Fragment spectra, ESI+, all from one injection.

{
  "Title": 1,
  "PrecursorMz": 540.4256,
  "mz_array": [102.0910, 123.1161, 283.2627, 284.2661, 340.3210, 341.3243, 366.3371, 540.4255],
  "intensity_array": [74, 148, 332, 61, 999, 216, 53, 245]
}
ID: Likely formula C31H57NO6 ([M+H]+, ion C31H58NO6+). RT = 317 s.
Peak formulas, by exact mass: m/z 102.0910 C5H12NO+; m/z 123.1161 C9H15+; m/z 283.2627 C18H35O2+; m/z 340.3210 C21H42NO2+; m/z 366.3371 C23H44NO2+ (loss of C8H14O4); m/z 540.4255 precursor
Possible structures for C31H57NO6 [M+H]+ (probability): CCCCCCCCCCCCCCCC(=O)OCCN1C(C)(C)CC(OC(=O)CCC(=O)O)CC1(C)C (in silico) 23%; not listed 77%

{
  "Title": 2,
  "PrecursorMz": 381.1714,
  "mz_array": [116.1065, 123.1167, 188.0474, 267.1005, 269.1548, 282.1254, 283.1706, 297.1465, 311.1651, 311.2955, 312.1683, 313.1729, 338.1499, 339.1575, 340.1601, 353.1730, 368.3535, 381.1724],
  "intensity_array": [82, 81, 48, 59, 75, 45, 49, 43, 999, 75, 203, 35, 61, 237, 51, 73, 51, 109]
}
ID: Ion formula probably C23H25O5+. This scan alone may not settle the call. RT = 325 s

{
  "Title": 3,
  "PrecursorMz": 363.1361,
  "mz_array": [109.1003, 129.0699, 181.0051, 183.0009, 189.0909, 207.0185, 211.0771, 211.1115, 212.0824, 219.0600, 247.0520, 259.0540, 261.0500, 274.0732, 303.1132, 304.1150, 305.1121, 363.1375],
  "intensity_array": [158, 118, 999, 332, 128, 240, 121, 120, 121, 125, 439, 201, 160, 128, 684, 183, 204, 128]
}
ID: Neutral losses: C2H4O2 to 303.1132. Small ions: 129.0699 C10H9+, 109.1003 C8H13+. RT = 326 s

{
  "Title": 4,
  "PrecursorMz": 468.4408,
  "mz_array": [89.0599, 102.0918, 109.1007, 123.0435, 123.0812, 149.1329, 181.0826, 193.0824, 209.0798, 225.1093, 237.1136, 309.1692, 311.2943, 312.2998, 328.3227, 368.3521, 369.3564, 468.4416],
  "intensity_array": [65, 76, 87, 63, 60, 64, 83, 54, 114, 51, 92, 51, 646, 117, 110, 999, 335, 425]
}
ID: [M+H]+ of C29H57NO3; probably CCCCCCCCCCCCCCCCCC(=O)OCCN1C(C)(C)CC(O)CC1(C)C or a near isomer. RT = 336 s.
Peak formulas, by exact mass: m/z 102.0918 C5H12NO+; m/z 109.1007 C8H13+; m/z 149.1329 C11H17+; m/z 311.2943 C20H39O2+ (loss of C9H19NO); m/z 368.3521 C23H46NO2+ (loss of C6H12O); m/z 468.4416 precursor
Possible structures for C29H57NO3 [M+H]+ (probability): CCCCCCCCCCCCCCCCCC(=O)OCCN1C(C)(C)CC(O)CC1(C)C 71%; not listed 29%

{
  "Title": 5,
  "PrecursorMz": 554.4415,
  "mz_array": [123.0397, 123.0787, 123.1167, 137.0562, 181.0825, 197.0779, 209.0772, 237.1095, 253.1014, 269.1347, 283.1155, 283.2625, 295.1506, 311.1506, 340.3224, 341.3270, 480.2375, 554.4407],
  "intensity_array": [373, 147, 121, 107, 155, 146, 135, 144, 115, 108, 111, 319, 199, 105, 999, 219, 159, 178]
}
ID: Ion formula probably C32H60NO6+. RT = 336 s

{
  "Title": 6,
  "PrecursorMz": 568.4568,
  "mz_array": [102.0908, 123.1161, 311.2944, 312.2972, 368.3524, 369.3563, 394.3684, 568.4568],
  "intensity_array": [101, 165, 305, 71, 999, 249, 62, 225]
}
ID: Likely formula C33H61NO6 ([M+H]+, ion C33H62NO6+). RT = 337 s.
Peak formulas, by exact mass: m/z 102.0908 C5H12NO+; m/z 123.1161 C9H15+; m/z 311.2944 C20H39O2+; m/z 368.3524 C23H46NO2+; m/z 394.3684 C25H48NO2+ (loss of C8H14O4); m/z 568.4568 precursor
Possible structures for C33H61NO6 [M+H]+ (probability): CCCCCCCCCCCCCCCCCC(=O)OCCN1C(C)(C)CC(OC(=O)CCC(=O)O)CC1(C)C (in silico) 21%; not listed 79%

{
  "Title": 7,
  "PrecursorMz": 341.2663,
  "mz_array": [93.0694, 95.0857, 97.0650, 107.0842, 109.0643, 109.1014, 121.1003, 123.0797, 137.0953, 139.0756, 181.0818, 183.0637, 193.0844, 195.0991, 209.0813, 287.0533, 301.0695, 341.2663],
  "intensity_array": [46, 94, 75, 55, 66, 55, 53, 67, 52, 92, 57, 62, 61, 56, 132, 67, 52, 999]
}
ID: Small ions: 139.0756 C8H11O2+, 121.1003 C9H13+, 109.1014 C8H13+, 109.0643 C7H9O+, 97.0650 C6H9O+, 95.0857 C7H11+, 93.0694 C7H9+. RT = 338 s

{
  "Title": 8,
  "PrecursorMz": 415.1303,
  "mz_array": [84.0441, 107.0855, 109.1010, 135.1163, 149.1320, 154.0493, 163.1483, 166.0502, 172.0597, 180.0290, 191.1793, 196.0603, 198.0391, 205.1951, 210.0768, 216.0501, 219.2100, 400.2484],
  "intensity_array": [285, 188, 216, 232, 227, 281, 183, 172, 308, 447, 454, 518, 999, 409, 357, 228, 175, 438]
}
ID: Ion formula probably C23H24ClO5+. This scan alone may not settle the call. Some main peaks are unassigned, so the spectrum may be mixed. RT = 342 s

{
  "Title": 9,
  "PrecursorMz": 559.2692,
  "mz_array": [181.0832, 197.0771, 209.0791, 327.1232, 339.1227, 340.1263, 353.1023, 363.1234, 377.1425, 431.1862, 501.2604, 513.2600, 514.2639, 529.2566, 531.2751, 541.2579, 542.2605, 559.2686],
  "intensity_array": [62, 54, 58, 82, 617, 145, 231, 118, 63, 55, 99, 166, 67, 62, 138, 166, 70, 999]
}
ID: Ion formula probably C34H39O7+. RT = 342 s.
Peak formulas, by exact mass: m/z 339.1227 C20H19O5+; m/z 353.1023 C20H17O6+; m/z 501.2604 C32H37O5+ (loss of C2H2O2); m/z 513.2600 C33H37O5+ (loss of CH2O2); m/z 529.2566 C33H37O6+ (loss of CH2O); m/z 541.2579 C34H37O6+ (loss of H2O); m/z 559.2686 precursor

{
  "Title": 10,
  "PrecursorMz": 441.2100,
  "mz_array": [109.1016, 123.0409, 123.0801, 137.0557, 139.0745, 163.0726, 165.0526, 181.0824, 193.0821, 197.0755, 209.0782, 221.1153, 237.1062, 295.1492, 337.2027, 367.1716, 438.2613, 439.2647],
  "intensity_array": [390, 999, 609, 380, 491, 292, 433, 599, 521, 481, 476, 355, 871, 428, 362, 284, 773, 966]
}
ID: Small ions: 123.0801 C8H11O+. RT = 345 s

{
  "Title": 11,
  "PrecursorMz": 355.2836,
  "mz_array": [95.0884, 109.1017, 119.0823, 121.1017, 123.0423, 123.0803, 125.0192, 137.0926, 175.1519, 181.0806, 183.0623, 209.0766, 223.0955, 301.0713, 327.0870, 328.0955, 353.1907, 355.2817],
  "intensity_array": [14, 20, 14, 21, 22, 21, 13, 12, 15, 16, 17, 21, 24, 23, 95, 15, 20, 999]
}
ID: Ion formula probably C21H39O4+. RT = 348 s

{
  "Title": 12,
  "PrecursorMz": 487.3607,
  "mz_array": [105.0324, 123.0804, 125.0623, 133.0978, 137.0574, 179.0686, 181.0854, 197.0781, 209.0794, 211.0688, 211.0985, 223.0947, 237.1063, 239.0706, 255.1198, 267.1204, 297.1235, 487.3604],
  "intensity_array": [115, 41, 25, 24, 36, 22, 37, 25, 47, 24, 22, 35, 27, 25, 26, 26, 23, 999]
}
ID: Small ions: 123.0804 C8H11O+. RT = 350 s

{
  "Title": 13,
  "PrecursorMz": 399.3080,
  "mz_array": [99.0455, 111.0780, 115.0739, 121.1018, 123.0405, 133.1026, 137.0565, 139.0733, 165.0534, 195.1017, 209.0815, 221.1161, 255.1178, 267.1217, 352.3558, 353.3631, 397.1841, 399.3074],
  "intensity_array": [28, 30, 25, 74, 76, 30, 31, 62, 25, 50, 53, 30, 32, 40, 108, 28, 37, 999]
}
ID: No confident match or formula. RT = 351 s

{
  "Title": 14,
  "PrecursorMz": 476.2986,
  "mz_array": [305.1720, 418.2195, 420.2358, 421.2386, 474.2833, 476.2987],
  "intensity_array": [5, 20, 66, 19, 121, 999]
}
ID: Ion formula probably C25H43NNaO6+. This scan alone may not settle the call. RT = 352 s

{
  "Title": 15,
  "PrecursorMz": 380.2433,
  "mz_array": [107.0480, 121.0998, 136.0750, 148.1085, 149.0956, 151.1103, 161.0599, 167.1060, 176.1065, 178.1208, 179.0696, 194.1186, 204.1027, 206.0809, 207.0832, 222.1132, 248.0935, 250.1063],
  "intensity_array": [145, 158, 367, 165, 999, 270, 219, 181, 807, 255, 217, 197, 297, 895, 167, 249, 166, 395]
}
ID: Likely formula C21H33NO5 ([M+H]+, ion C21H34NO5+). RT = 353 s.
Peak formulas, by exact mass: m/z 107.0480 C7H7O+; m/z 136.0750 C8H10NO+; m/z 149.0956 C10H13O+; m/z 151.1103 C10H15O+; m/z 161.0599 C10H9O2+; m/z 167.1060 C10H15O2+; m/z 176.1065 C11H14NO+; m/z 179.0696 C10H11O3+; m/z 206.0809 C11H12NO3+ (loss of C10H22O2); m/z 250.1063 C13H16NO4+ (loss of C8H18O)

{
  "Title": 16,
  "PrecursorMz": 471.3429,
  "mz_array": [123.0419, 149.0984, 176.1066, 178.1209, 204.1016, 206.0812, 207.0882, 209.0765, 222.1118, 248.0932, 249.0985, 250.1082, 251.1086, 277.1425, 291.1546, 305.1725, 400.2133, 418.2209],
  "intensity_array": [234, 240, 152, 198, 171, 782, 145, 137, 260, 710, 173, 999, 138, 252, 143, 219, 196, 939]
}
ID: Ion formula probably C25H47N2O6+. This ion alone may not settle the call. RT = 353 s

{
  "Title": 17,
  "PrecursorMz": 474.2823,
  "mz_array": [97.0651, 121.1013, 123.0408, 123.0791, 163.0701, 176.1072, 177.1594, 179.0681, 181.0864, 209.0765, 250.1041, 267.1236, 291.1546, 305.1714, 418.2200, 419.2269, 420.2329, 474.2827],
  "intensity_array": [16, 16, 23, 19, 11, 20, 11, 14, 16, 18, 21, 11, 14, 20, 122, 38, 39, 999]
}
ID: Ion formula probably C25H41NNaO6+. RT = 354 s.
Peak formulas, by exact mass: m/z 97.0651 C6H9O+; m/z 121.1013 C9H13+; m/z 123.0791 C8H11O+; m/z 176.1072 C11H14NO+; m/z 179.0681 C8H12NaO3+; m/z 181.0864 C11H12NNa+•; m/z 250.1041 C11H17NNaO4+; m/z 291.1546 C15H24NaO4+ (loss of C10H17NO2); m/z 305.1714 C16H26NaO4+ (loss of C9H15NO2); m/z 418.2200 C21H33NNaO6+ (loss of C4H8); m/z 419.2269 C21H34NNaO6+•; m/z 420.2329 C21H35NNaO6+ (loss of C4H6); m/z 474.2827 precursor

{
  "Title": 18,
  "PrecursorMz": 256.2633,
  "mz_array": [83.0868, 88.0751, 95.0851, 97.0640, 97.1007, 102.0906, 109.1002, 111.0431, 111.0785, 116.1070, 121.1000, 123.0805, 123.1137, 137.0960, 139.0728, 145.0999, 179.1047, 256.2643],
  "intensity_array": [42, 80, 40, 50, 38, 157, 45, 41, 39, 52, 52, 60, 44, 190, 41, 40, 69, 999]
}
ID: Formula candidates: C16H34NO+ 0.69. Top candidate: [M+H]+ of C16H33NO. Under C16H34NO+: main product ions: 121.1000 C9H13+, 116.1070 C6H14NO+, 109.1002 C8H13+, 102.0906 C5H12NO+, 97.1007 C7H13+, 97.0640 C6H9O+, 95.0851 C7H11+, 88.0751 C4H10NO+. RT = 354 s

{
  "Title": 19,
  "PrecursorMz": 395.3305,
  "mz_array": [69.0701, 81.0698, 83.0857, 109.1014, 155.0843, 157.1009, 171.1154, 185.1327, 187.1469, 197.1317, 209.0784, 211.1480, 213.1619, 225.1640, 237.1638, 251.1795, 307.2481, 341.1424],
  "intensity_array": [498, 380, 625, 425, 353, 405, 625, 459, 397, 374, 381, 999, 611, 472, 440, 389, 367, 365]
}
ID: Ion formula probably C28H43O+. RT = 355 s.
Peak formulas, by exact mass: m/z 69.0701 C5H9+; m/z 81.0698 C6H9+; m/z 83.0857 C6H11+; m/z 109.1014 C8H13+; m/z 155.0843 C12H11+; m/z 157.1009 C12H13+; m/z 171.1154 C13H15+; m/z 185.1327 C14H17+; m/z 187.1469 C14H19+; m/z 197.1317 C15H17+ (loss of C13H26O); m/z 211.1480 C16H19+ (loss of C12H24O); m/z 225.1640 C17H21+ (loss of C11H22O); m/z 237.1638 C18H21+ (loss of C10H22O); m/z 251.1795 C19H23+ (loss of C9H20O)
Possible structures (probability): Cerevisterol, CC(C)C(C)C=CC(C)C1CCC2C3=CC(O)C4(O)CC(O)CCC4(C)C3CCC21C as [M+H-2H2O]+ 15%; dehydroergosterol, CC(C)C(C)C=CC(C)C1CCC2C3=CC=C4CC(O)CCC4(C)C3=CCC21C as [M+H]+ 7%; CC(C)=C(C)C=CC(C)C1CCC2C3=CC=C4CC(O)CCC4(C)C3CCC21C as [M+H]+ 6%; CC(C)=C(C)C=CC(C)C1CCC2C3=CC=C4CCCC(O)C4(C)C3CCC21C as [M+H]+ 6%; C=C(C=CC(C)C1CCC2C3=CC=C4CCCC(O)C4(C)C3CCC21C)C(C)C as [M+H]+ 6%; not listed 60%

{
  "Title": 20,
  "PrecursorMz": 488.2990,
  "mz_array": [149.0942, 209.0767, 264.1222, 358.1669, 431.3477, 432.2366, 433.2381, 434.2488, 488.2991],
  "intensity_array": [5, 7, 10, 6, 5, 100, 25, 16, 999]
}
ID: Ion formula probably C26H43NNaO6+. This scan alone may not settle the call. RT = 359 s

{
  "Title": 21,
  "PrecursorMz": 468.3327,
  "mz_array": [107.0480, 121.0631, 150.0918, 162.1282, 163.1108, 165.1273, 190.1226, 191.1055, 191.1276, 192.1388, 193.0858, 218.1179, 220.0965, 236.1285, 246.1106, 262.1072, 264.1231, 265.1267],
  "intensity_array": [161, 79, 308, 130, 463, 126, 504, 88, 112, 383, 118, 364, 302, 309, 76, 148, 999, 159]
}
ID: Small ions: 165.1273 C11H17O+. RT = 360 s

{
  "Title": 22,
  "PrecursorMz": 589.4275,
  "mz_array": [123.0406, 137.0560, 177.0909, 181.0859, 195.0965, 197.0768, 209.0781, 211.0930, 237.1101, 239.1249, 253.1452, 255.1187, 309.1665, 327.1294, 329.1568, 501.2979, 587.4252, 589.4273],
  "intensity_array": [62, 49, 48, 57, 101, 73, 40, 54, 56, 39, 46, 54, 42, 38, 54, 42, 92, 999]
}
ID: Not annotated. RT = 364 s

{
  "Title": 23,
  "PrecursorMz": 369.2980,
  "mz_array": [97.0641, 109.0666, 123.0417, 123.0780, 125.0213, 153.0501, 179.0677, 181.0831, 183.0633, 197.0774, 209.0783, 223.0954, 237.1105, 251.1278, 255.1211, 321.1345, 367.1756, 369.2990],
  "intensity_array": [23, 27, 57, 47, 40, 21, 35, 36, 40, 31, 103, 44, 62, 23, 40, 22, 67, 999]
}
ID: No annotation. RT = 367 s

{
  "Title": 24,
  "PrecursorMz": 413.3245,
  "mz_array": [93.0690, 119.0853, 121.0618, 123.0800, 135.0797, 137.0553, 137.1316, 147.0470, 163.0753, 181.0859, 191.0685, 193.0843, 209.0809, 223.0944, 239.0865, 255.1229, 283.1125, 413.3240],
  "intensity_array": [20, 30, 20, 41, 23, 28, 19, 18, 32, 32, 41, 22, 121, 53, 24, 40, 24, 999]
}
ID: Small ions: 137.1316 C10H17+, 123.0800 C8H11O+, 119.0853 C9H11+, 93.0690 C7H9+. RT = 368 s

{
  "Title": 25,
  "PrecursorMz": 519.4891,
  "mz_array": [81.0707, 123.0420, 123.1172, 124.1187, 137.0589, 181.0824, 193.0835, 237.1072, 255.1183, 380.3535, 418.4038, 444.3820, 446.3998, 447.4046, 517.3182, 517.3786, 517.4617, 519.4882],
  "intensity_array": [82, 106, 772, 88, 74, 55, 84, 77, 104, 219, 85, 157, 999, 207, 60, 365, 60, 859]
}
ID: Likely formula C33H62N2O2 ([M+H]+, ion C33H63N2O2+). This scan alone may not settle the call. RT = 368 s.
Peak formulas, by exact mass: m/z 123.1172 C9H15+; m/z 137.0589 C8H9O2+; m/z 418.4038 C28H52NO+ (loss of C5H11NO); m/z 446.3998 C29H52NO2+ (loss of C4H11N); m/z 519.4882 precursor
Possible structures for C33H62N2O2 [M+H]+ (probability): CCCCCCCCCCCCCCCCCCCCC1CC(=O)N(C2CC(C)(C)NC(C)(C)C2)C1=O (in silico) 13%; not listed 87%

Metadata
Species: Mortierella alpina
MS platform: impact HD
Preparation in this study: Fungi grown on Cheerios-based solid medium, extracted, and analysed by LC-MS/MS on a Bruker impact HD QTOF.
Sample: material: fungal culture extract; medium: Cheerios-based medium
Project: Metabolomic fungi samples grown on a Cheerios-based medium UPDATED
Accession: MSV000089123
